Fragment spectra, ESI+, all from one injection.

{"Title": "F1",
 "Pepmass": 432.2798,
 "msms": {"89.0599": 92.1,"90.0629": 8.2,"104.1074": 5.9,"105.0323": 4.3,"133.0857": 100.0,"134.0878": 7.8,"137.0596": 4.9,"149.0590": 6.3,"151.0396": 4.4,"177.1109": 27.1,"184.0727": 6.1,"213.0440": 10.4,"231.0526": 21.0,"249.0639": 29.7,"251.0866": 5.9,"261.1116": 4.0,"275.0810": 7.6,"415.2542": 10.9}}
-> [M+NH4]+ of C18H38O10, probably Nonaethylene glycol, OCCOCCOCCOCCOCCOCCOCCOCCOCCO. Likely class: Organooxygen compounds. Estimated probability 0.82. Observed at 3.0 min.
Peak assignments: 89.0599: C4H9O2+ | 105.0323: C7H5O+ | 133.0857: C6H13O3+ | 137.0596: C8H9O2+ | 149.0590: C9H9O2+ | 151.0396: C8H7O3+ | 177.1109: C8H17O4+ | 415.2542: C18H39O10+ (loss of NH3)
Candidates for C18H38O10 [M+NH4]+, with the chance of each: Nonaethylene glycol, OCCOCCOCCOCCOCCOCCOCCOCCOCCO: 82% | none of these: 18%

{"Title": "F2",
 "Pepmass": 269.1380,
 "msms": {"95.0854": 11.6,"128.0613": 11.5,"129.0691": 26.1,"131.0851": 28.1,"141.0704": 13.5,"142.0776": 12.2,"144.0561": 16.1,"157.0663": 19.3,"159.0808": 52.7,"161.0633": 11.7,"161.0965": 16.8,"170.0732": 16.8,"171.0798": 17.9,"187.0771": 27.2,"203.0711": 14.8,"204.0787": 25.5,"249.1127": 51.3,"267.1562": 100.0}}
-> Best ion formula, uncertain: C14H21O5+. This scan alone may not settle the call. Estimated probability 0.72. Observed at 3.2 min.
Peak assignments: 95.0854: C7H11+ | 129.0691: C10H9+ | 131.0851: C10H11+ | 141.0704: C11H9+ | 157.0663: C11H9O+ | 159.0808: C11H11O+ | 161.0965: C11H13O+ | 171.0798: C12H11O+ (loss of C2H10O4) | 187.0771: C12H11O2+ (loss of C2H10O3) | 203.0711: C12H11O3+ (loss of C2H10O2)

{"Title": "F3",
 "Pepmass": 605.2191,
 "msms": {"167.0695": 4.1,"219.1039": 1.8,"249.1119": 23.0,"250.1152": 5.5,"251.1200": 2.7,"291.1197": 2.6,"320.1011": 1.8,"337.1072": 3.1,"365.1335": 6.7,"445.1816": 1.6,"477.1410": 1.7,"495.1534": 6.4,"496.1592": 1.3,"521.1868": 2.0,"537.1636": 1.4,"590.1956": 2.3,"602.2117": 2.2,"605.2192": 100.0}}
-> Tentatively COc1cc(C2c3c(cc(OC)c(OC)c3O)CC(CO)C2COC2OC(CO)C(O)C(O)C2O)cc(OC)c1O or a related isomer (C28H38O13, [M+Na]+). Estimated probability 0.52. Observed at 3.1 min.
Peak assignments: 219.1039: C13H15O3+ | 365.1335: C20H22NaO5+ | 495.1534: C23H27O12+ | 605.2192: C28H38NaO13+ (precursor)
Candidates for C28H38O13 [M+Na]+, with the chance of each: Lyoniresinol 9'-glucoside, COc1cc(C2c3c(cc(OC)c(O)c3OC)CC(CO)C2COC2OC(CO)C(O)C(O)C2O)cc(OC)c1O: 30% | Lyoniresinol 9-glucoside, COc1cc(C2c3c(cc(OC)c(O)c3OC)CC(COC3OC(CO)C(O)C(O)C3O)C2CO)cc(OC)c1O: 13% | COc1cc(C2c3c(cc(OC)c(OC)c3O)CC(CO)C2COC2OC(CO)C(O)C(O)C2O)cc(OC)c1O: 8% | COc1cc(C2c3cc(OC)c(OC4OC(CO)C(O)C(O)C4O)c(OC)c3CC(CO)C2CO)cc(OC)c1O: 8% | none of these: 41%

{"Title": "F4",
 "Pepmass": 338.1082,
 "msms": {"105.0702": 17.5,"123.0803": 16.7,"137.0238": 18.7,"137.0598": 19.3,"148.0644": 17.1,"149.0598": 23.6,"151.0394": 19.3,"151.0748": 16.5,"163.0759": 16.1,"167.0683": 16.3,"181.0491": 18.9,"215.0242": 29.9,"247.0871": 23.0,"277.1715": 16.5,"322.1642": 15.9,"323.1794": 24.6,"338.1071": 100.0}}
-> Best ion formula, uncertain: C18H18NaO5+. What was isolated is the M+1 isotope of that ion. Estimated probability 0.71. Observed at 3.2 min.

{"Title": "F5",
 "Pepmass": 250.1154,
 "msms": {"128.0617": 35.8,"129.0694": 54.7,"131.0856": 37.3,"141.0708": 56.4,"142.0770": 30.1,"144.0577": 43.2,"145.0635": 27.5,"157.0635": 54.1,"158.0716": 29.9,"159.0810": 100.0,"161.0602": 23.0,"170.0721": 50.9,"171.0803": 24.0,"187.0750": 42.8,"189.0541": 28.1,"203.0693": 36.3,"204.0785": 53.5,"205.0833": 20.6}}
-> The ion is C14H17O4+. What was isolated is the M+1 isotope of that ion. Estimated probability 0.94. Observed at 3.2 min.

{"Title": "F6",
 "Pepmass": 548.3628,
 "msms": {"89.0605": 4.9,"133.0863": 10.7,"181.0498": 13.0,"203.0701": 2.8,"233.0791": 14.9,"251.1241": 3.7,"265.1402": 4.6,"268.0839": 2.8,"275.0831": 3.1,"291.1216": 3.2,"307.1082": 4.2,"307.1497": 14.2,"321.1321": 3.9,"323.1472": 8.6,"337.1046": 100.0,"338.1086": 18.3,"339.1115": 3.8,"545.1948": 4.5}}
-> The ion is C24H54NO12+. This scan alone may not settle the call. Some main peaks are unassigned, so the spectrum may be mixed. Observed at 3.2 min.

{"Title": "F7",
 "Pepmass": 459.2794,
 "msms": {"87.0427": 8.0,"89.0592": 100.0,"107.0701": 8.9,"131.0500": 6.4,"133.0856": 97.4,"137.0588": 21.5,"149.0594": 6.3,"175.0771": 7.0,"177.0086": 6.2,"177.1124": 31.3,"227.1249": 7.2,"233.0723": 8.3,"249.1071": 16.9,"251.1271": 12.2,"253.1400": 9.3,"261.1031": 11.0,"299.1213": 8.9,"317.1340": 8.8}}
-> [M+H]+ of C20H42O11, probably decaethylene glycol, OCCOCCOCCOCCOCCOCCOCCOCCOCCOCCO. Likely class: Organooxygen compounds. Estimated probability 0.83. Observed at 3.1 min.
Peak assignments: 87.0427: C4H7O2+ | 89.0592: C4H9O2+ | 107.0701: C4H11O3+ | 131.0500: C9H7O+ | 133.0856: C6H13O3+ | 137.0588: C8H9O2+ | 149.0594: C9H9O2+ | 175.0771: C11H11O2+ | 177.1124: C8H17O4+ | 251.1271: C14H19O4+
Candidates for C20H42O11 [M+H]+, with the chance of each: decaethylene glycol, OCCOCCOCCOCCOCCOCCOCCOCCOCCOCCO: 83% | none of these: 17%

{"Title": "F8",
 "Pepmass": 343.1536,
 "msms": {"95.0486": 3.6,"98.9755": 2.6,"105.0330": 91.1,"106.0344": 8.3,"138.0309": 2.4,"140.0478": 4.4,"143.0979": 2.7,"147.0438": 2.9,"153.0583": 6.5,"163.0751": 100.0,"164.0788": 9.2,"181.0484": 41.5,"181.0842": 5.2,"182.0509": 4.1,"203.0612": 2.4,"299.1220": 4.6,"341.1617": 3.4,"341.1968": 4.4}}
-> Tentatively Di(propylene glycol) dibenzoate, CC(COCC(C)OC(=O)c1ccccc1)OC(=O)c1ccccc1 or a related isomer (C20H22O5, [M+H]+). Likely class: Benzene and substituted derivatives. Estimated probability 0.58. Observed at 2.9 min.
Peak assignments: 105.0330: C7H5O+ | 163.0751: C10H11O2+ | 181.0484: C9H9O4+ | 181.0842: C10H13O3+
Candidates for C20H22O5 [M+H]+, with the chance of each: Di(propylene glycol) dibenzoate, CC(COCC(C)OC(=O)c1ccccc1)OC(=O)c1ccccc1: 45% | 3-(3-benzoyloxypropoxy)propyl benzoate, O=C(OCCCOCCCOC(=O)c1ccccc1)c1ccccc1: 18% | 2-(2-benzoyloxypropoxy)propyl benzoate, CC(COC(=O)c1ccccc1)OCC(C)OC(=O)c1ccccc1: 6% | none of these: 31%

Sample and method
Organism: Homo sapiens
Mass spectrometer: maXis
Preparation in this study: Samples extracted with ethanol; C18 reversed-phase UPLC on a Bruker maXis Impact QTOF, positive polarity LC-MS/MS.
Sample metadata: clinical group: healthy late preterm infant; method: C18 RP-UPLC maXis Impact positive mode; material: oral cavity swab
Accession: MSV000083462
